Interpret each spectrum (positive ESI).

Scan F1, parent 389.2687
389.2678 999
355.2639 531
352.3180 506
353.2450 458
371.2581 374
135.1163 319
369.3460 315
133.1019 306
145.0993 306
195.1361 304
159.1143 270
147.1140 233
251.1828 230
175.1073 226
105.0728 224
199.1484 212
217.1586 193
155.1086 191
Ion formula C24H37O4+; adduct and structure open. RT 7.5 min.

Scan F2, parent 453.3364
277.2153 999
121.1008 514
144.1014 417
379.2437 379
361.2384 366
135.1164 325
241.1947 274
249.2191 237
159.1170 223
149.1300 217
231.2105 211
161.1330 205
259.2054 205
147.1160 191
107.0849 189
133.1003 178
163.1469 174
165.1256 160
Tentative composition C30H45O3+. Another ion of the same compound would help confirm this. RT 7.5 min.
Peaks: 107.0849: C8H11+; 121.1008: C9H13+; 133.1003: C10H13+; 135.1164: C10H15+; 147.1160: C11H15+; 159.1170: C12H15+; 163.1469: C12H19+; 165.1256: C11H17O+; 231.2105: C17H27+; 241.1947: C18H25+; 249.2191: C17H29O+; 259.2054: C18H27O+; 277.2153: C18H29O2+

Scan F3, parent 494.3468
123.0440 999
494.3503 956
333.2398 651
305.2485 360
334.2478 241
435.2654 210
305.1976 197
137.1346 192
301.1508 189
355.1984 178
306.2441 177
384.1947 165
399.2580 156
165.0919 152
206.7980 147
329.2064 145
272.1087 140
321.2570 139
Fragments with one fitting formula: 123.0440 C7H7O2+. Formula: undetermined. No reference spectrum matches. RT 7.6 min.

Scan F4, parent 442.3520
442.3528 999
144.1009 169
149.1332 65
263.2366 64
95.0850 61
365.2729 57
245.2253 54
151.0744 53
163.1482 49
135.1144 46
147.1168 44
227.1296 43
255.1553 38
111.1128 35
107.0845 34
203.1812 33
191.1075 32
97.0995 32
Tentative composition C25H48NO5+. RT 7.6 min.

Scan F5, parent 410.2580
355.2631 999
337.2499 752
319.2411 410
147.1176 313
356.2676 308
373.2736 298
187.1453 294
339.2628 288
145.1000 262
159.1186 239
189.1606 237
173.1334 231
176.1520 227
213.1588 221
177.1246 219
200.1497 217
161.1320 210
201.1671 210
Fragments with one fitting formula: 161.1320 C12H17+, 145.1000 C11H13+. Formula: undetermined. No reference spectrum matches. RT 7.8 min.

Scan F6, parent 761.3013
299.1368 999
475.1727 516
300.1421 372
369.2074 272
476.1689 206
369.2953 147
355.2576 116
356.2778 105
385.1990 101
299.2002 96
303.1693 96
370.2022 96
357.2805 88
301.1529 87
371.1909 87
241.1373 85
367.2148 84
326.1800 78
[M+H]+ of C39H44N4O12; a weak lead is Bilirubin glucuronide, C=CC1=C(C)C(=Cc2[nH]c(Cc3[nH]c(C=C4NC(=O)C(C)=C4C=C)c(C)c3CCC(=O)O)c(CCC(=O)OC3OC(C(=O)O)C(O)C(O)C3O)c2C)NC1=O or something close to it. Class: Tetrapyrroles and derivatives. This scan alone may not settle the call. RT 7.8 min.
Peaks: 241.1373: C8H21N2O6+; 299.1368: C17H19N2O3+; 299.2002: C20H27O2+; 301.1529: C17H21N2O3+; 303.1693: C17H23N2O3+; 326.1800: C13H28NO8+; 355.2576: C19H35N2O4+; 369.2074: C24H25N4+; 476.1689: C27H26NO7+
Chance of each structure for C39H44N4O12 [M+H]+: Bilirubin glucuronide, C=CC1=C(C)C(=Cc2[nH]c(Cc3[nH]c(C=C4NC(=O)C(C)=C4C=C)c(C)c3CCC(=O)O)c(CCC(=O)OC3OC(C(=O)O)C(O)C(O)C3O)c2C)NC1=O, p=19%; mono(glucosyluronic acid)bilirubin, C=CC1=C(C)C(=Cc2[nH]c(Cc3[nH]c(C=C4NC(=O)C(C)=C4C=C)c(C)c3CCC(=O)OC3OC(C(=O)O)C(O)C(O)C3O)c(CCC(=O)O)c2C)NC1=O, p=17%; not listed, p=64%

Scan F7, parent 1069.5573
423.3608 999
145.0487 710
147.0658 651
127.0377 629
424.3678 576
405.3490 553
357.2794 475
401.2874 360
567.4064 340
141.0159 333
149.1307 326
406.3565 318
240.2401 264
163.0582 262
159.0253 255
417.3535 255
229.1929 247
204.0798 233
[M+H]+ of C54H84O21; probably Soyasaponin bg, CC1=C(O)C(=O)CC(OC2CC(C)(C)CC3C4=CCC5C6(C)CCC(OC7OC(C(=O)O)C(O)C(O)C7OC7OC(CO)C(O)C(O)C7OC7OC(C)C(O)C(O)C7O)C(C)(CO)C6CCC5(C)C4(C)CCC23C)O1 or a near isomer. RT 7.8 min.
Peaks: 127.0377: C6H7O3+; 145.0487: C6H9O4+; 149.1307: C11H17+; 163.0582: C6H11O5+; 229.1929: C17H25+; 357.2794: C24H37O2+; 401.2874: C22H41O6+; 405.3490: C30H45+; 406.3565: C30H46+•; 417.3535: C24H49O5+; 423.3608: C30H47O+; 424.3678: C30H48O+•
Chance of each structure for C54H84O21 [M+H]+: Soyasaponin bg, CC1=C(O)C(=O)CC(OC2CC(C)(C)CC3C4=CCC5C6(C)CCC(OC7OC(C(=O)O)C(O)C(O)C7OC7OC(CO)C(O)C(O)C7OC7OC(C)C(O)C(O)C7O)C(C)(CO)C6CCC5(C)C4(C)CCC23C)O1, p=45%; not listed, p=55%

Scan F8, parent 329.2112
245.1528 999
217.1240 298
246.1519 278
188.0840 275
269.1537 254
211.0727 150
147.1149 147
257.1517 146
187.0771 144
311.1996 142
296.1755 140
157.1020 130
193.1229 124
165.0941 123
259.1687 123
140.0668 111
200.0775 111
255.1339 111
Ion formula C21H29O3+; adduct and structure open. RT 7.9 min.

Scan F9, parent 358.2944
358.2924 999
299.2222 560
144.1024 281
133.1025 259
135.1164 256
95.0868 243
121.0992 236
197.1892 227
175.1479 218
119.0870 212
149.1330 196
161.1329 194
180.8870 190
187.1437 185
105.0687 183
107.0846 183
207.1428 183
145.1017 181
Tentative composition C20H40NO4+. RT 8.0 min.

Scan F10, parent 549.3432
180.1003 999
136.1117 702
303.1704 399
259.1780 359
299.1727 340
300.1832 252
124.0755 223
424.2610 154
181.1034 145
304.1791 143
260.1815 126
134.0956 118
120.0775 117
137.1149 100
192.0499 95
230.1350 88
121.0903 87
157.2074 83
Fragments with one fitting formula: 136.1117 C9H14N+, 134.0956 C9H12N+. Formula: undetermined. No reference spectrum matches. RT 8.1 min.

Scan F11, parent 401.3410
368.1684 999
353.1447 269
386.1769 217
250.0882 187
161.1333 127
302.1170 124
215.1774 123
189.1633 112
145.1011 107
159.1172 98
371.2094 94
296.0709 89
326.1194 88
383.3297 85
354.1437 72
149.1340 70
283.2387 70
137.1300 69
Tentative composition C27H45O2+. Much of the strong signal is not assigned to this ion. RT 8.1 min.

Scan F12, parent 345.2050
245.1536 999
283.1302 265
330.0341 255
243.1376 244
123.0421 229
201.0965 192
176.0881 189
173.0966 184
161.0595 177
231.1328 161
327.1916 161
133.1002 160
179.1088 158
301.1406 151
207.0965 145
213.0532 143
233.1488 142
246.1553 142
Tentative composition C21H29O4+. RT 8.3 min.

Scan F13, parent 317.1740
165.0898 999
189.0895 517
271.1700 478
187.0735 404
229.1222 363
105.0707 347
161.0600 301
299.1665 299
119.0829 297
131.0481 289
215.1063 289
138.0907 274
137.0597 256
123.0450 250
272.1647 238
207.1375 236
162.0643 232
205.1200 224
Ion C19H25O4+, likely [M+H]+ of C19H24O4; structure open. RT 8.3 min.

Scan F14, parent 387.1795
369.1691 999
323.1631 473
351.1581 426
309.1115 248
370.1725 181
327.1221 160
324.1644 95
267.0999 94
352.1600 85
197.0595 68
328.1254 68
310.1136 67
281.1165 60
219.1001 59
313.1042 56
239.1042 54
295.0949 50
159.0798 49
Ion C22H27O6+, likely [M+H]+ of C22H26O6; structure open. RT 8.4 min.
Peaks: 159.0798: C11H11O+; 197.0595: C13H9O2+; 219.1001: C13H15O3+; 239.1042: C16H15O2+; 267.0999: C17H15O3+; 281.1165: C18H17O3+; 309.1115: C19H17O4+ (loss of C3H10O2); 313.1042: C18H17O5+ (loss of C4H10O); 323.1631: C21H23O3+ (loss of CH2O2 + H2O); 327.1221: C19H19O5+ (loss of C3H8O); 351.1581: C22H23O4+ (loss of 2 H2O); 369.1691: C22H25O5+ (loss of H2O)

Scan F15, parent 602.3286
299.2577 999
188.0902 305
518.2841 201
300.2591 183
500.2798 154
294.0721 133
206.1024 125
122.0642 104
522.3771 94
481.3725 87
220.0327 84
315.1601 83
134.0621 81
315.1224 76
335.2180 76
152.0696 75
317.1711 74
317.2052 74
Formula: undetermined. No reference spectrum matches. RT 8.4 min.

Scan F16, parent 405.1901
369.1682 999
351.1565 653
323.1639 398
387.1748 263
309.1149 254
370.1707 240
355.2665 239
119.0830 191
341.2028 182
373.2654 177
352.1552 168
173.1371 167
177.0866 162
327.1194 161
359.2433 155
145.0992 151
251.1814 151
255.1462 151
Ion C22H29O7+, likely [M+H]+ of C22H28O7; structure open. Much of the strong signal is not assigned to this ion. RT 8.4 min.

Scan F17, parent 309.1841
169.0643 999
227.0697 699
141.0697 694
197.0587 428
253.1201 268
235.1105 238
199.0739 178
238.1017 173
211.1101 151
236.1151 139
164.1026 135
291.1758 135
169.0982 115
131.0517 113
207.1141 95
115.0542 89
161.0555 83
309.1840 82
Tentative composition C21H25O2+. RT 8.5 min.
Peaks: 115.0542: C9H7+; 141.0697: C11H9+; 169.0643: C12H9O+; 197.0587: C13H9O2+; 199.0739: C13H11O2+; 211.1101: C15H15O+ (loss of C6H10O); 235.1105: C17H15O+ (loss of C4H10O); 253.1201: C17H17O2+ (loss of C4H8); 309.1840: C21H25O2+ (precursor)

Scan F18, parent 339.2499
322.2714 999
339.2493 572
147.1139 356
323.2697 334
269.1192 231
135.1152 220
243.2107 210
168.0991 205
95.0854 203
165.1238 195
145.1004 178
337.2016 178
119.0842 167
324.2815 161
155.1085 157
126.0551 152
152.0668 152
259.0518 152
Fragments with one fitting formula: 126.0551 C6H8NO2+, 95.0854 C7H11+. Formula: undetermined. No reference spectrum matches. RT 8.5 min.

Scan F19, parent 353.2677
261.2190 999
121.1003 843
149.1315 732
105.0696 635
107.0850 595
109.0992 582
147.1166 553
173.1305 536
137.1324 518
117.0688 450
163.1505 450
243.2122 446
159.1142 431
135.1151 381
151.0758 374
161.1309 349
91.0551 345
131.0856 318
Likely the lipid MG 18:3 (C21H36O4, [M+H]+). RT 8.6 min.
Peaks: 105.0696: C8H9+; 107.0850: C8H11+; 117.0688: C9H9+; 121.1003: C9H13+; 131.0856: C10H11+; 135.1151: C10H15+; 137.1324: C10H17+; 147.1166: C11H15+; 149.1315: C11H17+; 151.0758: C9H11O2+; 161.1309: C12H17+; 173.1305: C13H17+; 261.2190: C18H29O+ (loss of C3H8O3)

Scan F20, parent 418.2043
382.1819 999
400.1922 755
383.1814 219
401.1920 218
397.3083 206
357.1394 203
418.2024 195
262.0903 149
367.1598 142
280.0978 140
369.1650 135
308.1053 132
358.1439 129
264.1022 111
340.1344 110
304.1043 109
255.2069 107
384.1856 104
Neutral losses: H2O to 400.1922, 2 H2O to 382.1819. Formula: undetermined. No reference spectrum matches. RT 8.6 min.

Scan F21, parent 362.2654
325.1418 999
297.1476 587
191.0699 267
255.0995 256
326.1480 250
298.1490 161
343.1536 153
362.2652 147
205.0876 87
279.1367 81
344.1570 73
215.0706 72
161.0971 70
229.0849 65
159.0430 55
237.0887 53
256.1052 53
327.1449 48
Tentative composition C20H37NNaO3+. Another ion of the same compound would help confirm this. Much of the strong signal is not assigned to this ion. RT 8.6 min.

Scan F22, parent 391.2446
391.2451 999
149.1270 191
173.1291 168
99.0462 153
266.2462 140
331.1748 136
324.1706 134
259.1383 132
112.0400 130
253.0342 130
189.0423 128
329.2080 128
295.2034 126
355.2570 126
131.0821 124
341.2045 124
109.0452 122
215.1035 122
Tentative composition C21H36NaO5+. Much of the strong signal is not assigned to this ion. RT 8.7 min.

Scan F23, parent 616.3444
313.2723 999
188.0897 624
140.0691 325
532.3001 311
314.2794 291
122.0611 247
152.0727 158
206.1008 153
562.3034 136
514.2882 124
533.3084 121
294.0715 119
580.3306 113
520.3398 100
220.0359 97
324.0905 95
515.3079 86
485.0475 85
Ion C27H55NO12P+, likely [M+H]+ of C27H54NO12P; structure open. Class: Glycerophospholipids. RT 8.8 min.
Peaks: 140.0691: C7H10NO2+; 188.0897: C8H14NO4+; 206.1008: C8H16NO5+; 220.0359: C7H11NO5P+; 294.0715: C10H17NO7P+; 313.2723: C19H37O3+; 520.3398: C26H51NO7P+ (loss of CH4O5); 532.3001: C26H47NO8P+ (loss of CH8O4); 533.3084: C23H50O11P+ (loss of C4H5NO)
Chance of each structure for C27H54NO12P [M+H]+: CCCCCCCCCCCCCCCC(=O)OCC(O)COP(=O)(O)OCCNCC1(O)OCC(O)C(O)C1O, p=34%; CCCCCCCCCCCCCCCC(=O)OC(CO)COP(=O)(O)OCCNCC1(O)OCC(O)C(O)C1O, p=12%; not listed, p=54%

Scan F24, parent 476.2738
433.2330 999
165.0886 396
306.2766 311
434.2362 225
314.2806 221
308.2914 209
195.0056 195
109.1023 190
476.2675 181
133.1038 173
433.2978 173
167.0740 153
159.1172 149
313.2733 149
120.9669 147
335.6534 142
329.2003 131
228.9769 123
A weak lead: LPE 16:0, C21H44NO7P, [M+Na]+. RT 9.1 min.
Peaks: 120.9669: C2H2O4P+; 159.1172: C12H15+; 165.0886: C8H14NaO2+; 313.2733: C19H37O3+; 433.2330: C19H39NaO7P+ (loss of C2H5N); 476.2675: C21H44NNaO7P+ (precursor)

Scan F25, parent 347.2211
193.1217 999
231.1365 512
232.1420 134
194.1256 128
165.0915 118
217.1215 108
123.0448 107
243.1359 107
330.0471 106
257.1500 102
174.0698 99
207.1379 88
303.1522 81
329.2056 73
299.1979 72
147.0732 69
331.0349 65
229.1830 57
Ion C21H31O4+, likely [M+H]+ of C21H30O4; structure open. RT 9.3 min.
Peaks: 165.0915: C10H13O2+; 193.1217: C12H17O2+; 207.1379: C13H19O2+; 217.1215: C14H17O2+; 231.1365: C15H19O2+; 243.1359: C16H19O2+; 299.1979: C20H27O2+ (loss of CH4O2)

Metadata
Organisms in the study include: Homo sapiens, Rattus norvegicus
MS platform: maXis
Preparation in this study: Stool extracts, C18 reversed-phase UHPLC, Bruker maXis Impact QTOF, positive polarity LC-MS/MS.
Material: stool
Method: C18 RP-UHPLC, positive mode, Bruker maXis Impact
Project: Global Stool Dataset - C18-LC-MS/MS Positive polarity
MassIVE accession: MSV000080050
